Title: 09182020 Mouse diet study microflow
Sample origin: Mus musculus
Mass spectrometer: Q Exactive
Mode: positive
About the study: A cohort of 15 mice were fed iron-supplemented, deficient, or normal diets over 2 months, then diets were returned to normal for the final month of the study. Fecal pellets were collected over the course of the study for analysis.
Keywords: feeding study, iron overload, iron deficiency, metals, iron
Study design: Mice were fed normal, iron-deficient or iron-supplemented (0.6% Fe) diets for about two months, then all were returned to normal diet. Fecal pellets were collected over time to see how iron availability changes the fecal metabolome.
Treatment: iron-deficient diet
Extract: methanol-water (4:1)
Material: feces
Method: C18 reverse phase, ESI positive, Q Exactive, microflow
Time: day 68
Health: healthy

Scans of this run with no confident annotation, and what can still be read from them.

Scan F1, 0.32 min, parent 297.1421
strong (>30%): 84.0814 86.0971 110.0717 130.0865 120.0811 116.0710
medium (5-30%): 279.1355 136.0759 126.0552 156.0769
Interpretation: Fragments with one fitting formula: 130.0865 C6H12NO2+, 126.0552 C6H8NO2+, 120.0811 C8H10N+, 116.0710 C5H10NO2+, 110.0717 C5H8N3+, 86.0971 C5H12N+, 84.0814 C5H10N+. Commonly read as 120.0811 (phenylalanine immonium), 110.0717 (histidine immonium), 86.0971 (leucine or isoleucine immonium), though other structures fit.

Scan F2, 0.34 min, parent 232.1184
strong (>30%): 232.1186 [precursor] 86.0970 [C5H12N+] 84.0814 [C5H10N+] 214.1074 [C10H16NO4+] 87.1003 196.0970 [C10H14NO3+]
medium (5-30%): 100.0762 [C5H10NO+] 129.1024 120.0810 [C8H10N+] 116.0710 [C5H10NO2+]
Interpretation: Tentative composition C10H18NO5+. This spectrum alone may not be enough to confirm it.

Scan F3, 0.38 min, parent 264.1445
strong (>30%): 246.1337 [C11H20NO5+] 200.1282 [C10H18NO3+] 228.1230 [C11H18NO4+] 116.0709 [C5H10NO2+] 120.0811 [C8H10N+] 86.0971 [C5H12N+] 121.0844 218.0838
medium (5-30%): 117.0744 264.1433 [precursor]
Interpretation: Tentative composition C11H22NO6+. Likely class: Carboxylic acids and derivatives.

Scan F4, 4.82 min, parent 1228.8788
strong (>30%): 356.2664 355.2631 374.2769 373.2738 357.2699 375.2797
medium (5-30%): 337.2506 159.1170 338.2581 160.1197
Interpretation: Fragments with one fitting formula: 159.1170 C12H15+.

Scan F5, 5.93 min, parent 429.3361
strong (>30%): 411.3228 151.0750 [C9H11O2+] 255.2108 [C19H27+] 95.0861 [C7H11+]
medium (5-30%): 191.1068 [C12H15O2+] 109.1016 [C8H13+] 81.0706 [C6H9+] 159.1167 [C12H15+] 165.0907 [C10H13O2+] 161.1325 [C12H17+]
Interpretation: Ion formula C28H45O3+; adduct and structure open. Likely class: Steroids and steroid derivatives.

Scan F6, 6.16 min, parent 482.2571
strong (>30%): 151.0754 [C9H11O2+] 191.1067 [C12H15O2+]
medium (5-30%): 126.0221 [C2H8NO3S+] 327.2896 205.1227 [C13H17O2+] 177.0908 [C11H13O2+] 332.1887 [C16H30NO4S+] 104.1075 [C5H14NO+] 95.0861 [C7H11+] 109.1016 [C8H13+]
Interpretation: C25H40NO6S+; most likely C25H39NO6S as [M+H]+. No structure assigned.
Possible structures for C25H39NO6S [M+H]+ (probability): CC(=CCCC1(C)CCc2cc(O)c(C)c(C)c2O1)CCCC(C)C(=O)NCCS(=O)(=O)O (in silico) 0.16 | none of these 0.84

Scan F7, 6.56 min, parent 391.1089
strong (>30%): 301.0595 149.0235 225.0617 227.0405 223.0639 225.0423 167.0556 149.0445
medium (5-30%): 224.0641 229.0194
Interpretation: Fragments with one fitting formula: 149.0445 C5H9O5+.

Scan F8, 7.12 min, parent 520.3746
strong (>30%): 348.3626 [C24H46N+] 366.3731 [C24H48NO+] 520.3787 [precursor] 502.3655 [C27H53NO5P+]
medium (5-30%): 446.3405 [C24H49NO4P+] 98.9847 [H4O4P+] 348.3224 95.0858 [C7H11+] 155.0103 [C3H8O5P+]
weak (<5%): 109.1012 [C8H13+]
Interpretation: Likely the lipid LPC O-19:2 (C27H54NO6P, [M+H]+).

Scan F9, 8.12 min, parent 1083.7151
strong (>30%): 204.0867 [C8H14NO5+] 186.0761 [C8H12NO4+] 126.0551 [C6H8NO2+] 538.5185 144.0654 [C6H10NO3+] 138.0550 [C7H8NO2+]
medium (5-30%): 556.5293 168.0654 [C8H10NO3+] 266.2829 284.2954 [C18H38NO+]
Interpretation: C54H103N2O19+; most likely C54H102N2O19 as [M+H]+. No structure assigned.

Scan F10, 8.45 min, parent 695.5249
strong (>30%): 305.2475 [C20H33O2+] 355.2629 [C24H35O2+]
medium (5-30%): 509.4569 [C32H61O4+] 81.0704 [C6H9+] 95.0860 [C7H11+] 159.1169 [C12H15+] 121.1014 337.2527 [C24H33O+] 135.1174 [C10H15+] 109.1012 [C8H13+]
Interpretation: Tentative composition C44H71O6+.

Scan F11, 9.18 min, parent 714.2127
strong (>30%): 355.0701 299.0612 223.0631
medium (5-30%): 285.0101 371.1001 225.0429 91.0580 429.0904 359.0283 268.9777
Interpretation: Reads as siloxane background ion.
